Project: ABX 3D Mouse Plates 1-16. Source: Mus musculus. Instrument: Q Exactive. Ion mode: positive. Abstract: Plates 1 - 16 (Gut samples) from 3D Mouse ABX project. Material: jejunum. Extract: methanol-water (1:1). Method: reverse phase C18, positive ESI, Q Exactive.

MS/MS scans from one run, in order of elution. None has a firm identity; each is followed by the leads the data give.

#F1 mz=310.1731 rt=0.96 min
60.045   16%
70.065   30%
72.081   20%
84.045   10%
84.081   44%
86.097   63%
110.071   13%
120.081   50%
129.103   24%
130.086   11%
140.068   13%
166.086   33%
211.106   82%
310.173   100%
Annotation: C13H25N3NaO4+; most likely C13H25N3O4 as [M+Na]+. No structure assigned. (p = 0.74).
Peak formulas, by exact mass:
  m/z 310.173 C13H25N3NaO4+ precursor
  m/z 211.106 C8H16N2NaO3+ (loss of C5H9NO)
  m/z 166.086 C9H12NO2+
  m/z 140.068 C5H11NNaO2+
  m/z 130.086 C6H12NO2+
  m/z 120.081 C8H10N+
  m/z 110.071 C5H8N3+
  m/z 86.097 C5H12N+
  m/z 84.081 C5H10N+
  m/z 84.045 C4H6NO+
  m/z 72.081 C4H10N+
  m/z 70.065 C4H8N+
  m/z 60.045 C2H6NO+

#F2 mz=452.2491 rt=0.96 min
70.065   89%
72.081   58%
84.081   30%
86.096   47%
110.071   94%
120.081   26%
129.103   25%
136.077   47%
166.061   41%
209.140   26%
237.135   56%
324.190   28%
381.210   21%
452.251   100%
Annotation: C19H35N5NaO6+; most likely C19H35N5O6 as [M+Na]+. No structure assigned. (p = 0.73).
Peak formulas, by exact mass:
  m/z 452.251 C19H35N5NaO6+ precursor
  m/z 381.210 C16H30N4NaO5+ (loss of C3H5NO)
  m/z 209.140 C10H17N4O+
  m/z 166.061 C7H8N3O2+
  m/z 136.077 C8H10NO+
  m/z 120.081 C8H10N+
  m/z 110.071 C5H8N3+
  m/z 86.096 C5H12N+
  m/z 84.081 C5H10N+
  m/z 72.081 C4H10N+
  m/z 70.065 C4H8N+

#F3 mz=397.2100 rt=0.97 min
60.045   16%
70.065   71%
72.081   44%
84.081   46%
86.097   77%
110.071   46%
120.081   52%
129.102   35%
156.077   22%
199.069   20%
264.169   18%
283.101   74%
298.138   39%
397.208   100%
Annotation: Ion formula probably C18H29N4O6+. Another ion of the same compound would help confirm this. (p = 0.59).
Peak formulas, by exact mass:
  m/z 397.208 C18H29N4O6+ precursor
  m/z 156.077 C6H10N3O2+
  m/z 120.081 C8H10N+
  m/z 110.071 C5H8N3+
  m/z 86.097 C5H12N+
  m/z 84.081 C5H10N+
  m/z 72.081 C4H10N+
  m/z 70.065 C4H8N+
  m/z 60.045 C2H6NO+

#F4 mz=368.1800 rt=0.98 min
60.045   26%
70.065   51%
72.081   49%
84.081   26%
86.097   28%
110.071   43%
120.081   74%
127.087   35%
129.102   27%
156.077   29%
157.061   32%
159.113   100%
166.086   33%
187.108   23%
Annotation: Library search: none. Formula: undetermined. Small ions: 159.113 C7H15N2O2+, 157.061 C6H9N2O3+, 156.077 C6H10N3O2+, 127.087 C6H11N2O+, 120.081 C8H10N+, 110.071 C5H8N3+, 86.097 C5H12N+, 84.081 C5H10N+, 72.081 C4H10N+, 70.065 C4H8N+, 60.045 C2H6NO+.

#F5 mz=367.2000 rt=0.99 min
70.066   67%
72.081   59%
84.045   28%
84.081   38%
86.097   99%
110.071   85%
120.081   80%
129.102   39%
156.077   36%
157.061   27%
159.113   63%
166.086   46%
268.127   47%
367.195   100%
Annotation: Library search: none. Formula: undetermined. Small ions: 159.113 C7H15N2O2+, 157.061 C6H9N2O3+, 156.077 C6H10N3O2+, 120.081 C8H10N+, 110.071 C5H8N3+, 86.097 C5H12N+, 84.081 C5H10N+, 84.045 C4H6NO+, 72.081 C4H10N+, 70.066 C4H8N+.

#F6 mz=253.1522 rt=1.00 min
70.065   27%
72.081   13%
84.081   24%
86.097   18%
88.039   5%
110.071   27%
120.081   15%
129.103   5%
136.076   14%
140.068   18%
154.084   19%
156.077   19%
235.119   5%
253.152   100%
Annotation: C11H22N2NaO3+; most likely C11H22N2O3 as [M+Na]+. No structure assigned. Class: Carboxylic acids and derivatives. (p = 0.90).
Peak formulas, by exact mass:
  m/z 253.152 C11H22N2NaO3+ precursor
  m/z 154.084 C6H13NNaO2+ (loss of C5H9NO)
  m/z 140.068 C5H11NNaO2+
  m/z 136.076 C8H10NO+
  m/z 120.081 C8H10N+
  m/z 88.039 C3H6NO2+
  m/z 86.097 C5H12N+
  m/z 84.081 C5H10N+
  m/z 72.081 C4H10N+
  m/z 70.065 C4H8N+

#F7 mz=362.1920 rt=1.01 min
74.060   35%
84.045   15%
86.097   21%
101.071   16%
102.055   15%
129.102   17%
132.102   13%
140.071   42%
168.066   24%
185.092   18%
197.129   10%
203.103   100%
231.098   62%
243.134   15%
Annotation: Tentatively Thr-Glu-Ile, CCC(C)C(NC(=O)C(CCC(=O)O)NC(=O)C(N)C(C)O)C(=O)O or a related isomer (C15H27N3O7, [M+H]+). Class: Polypeptides. (p = 0.52).
Peak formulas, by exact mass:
  m/z 243.134 C11H19N2O4+
  m/z 231.098 C9H15N2O5+
  m/z 203.103 C8H15N2O4+
  m/z 197.129 C10H17N2O2+
  m/z 185.092 C8H13N2O3+
  m/z 168.066 C8H10NO3+
  m/z 140.071 C7H10NO2+
  m/z 132.102 C6H14NO2+
  m/z 102.055 C4H8NO2+
  m/z 101.071 C4H9N2O+
  m/z 86.097 C5H12N+
  m/z 84.045 C4H6NO+
  m/z 74.060 C3H8NO+
Candidates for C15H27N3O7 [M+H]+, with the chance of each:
  Thr-Glu-Leu, CC(C)CC(NC(=O)C(CCC(=O)O)NC(=O)C(N)C(C)O)C(=O)O 0.25
  Thr-Glu-Ile, CCC(C)C(NC(=O)C(CCC(=O)O)NC(=O)C(N)C(C)O)C(=O)O 0.09
  not listed 0.66

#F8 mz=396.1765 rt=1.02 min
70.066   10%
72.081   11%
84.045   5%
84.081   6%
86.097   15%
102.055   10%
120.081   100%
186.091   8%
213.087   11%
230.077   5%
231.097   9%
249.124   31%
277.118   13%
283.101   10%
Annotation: Tentatively Phe-Glu-Thr, CC(O)C(NC(=O)C(CCC(=O)O)NC(=O)C(N)Cc1ccccc1)C(=O)O or a related isomer (C18H25N3O7, [M+H]+). (p = 0.52).
Peak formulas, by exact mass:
  m/z 277.118 C14H17N2O4+
  m/z 249.124 C13H17N2O3+
  m/z 231.097 C9H15N2O5+
  m/z 230.077 C8H12N3O5+
  m/z 213.087 C9H13N2O4+
  m/z 186.091 C12H12NO+
  m/z 120.081 C8H10N+
  m/z 102.055 C4H8NO2+
  m/z 86.097 C5H12N+
  m/z 84.081 C5H10N+
  m/z 84.045 C4H6NO+
  m/z 72.081 C4H10N+
  m/z 70.066 C4H8N+
Candidates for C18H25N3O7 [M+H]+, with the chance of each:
  Phe-Glu-Thr, CC(O)C(NC(=O)C(CCC(=O)O)NC(=O)C(N)Cc1ccccc1)C(=O)O 0.40
  Glu-Phe-Thr, CC(O)C(NC(=O)C(Cc1ccccc1)NC(=O)C(N)CCC(=O)O)C(=O)O 0.20
  not listed 0.40
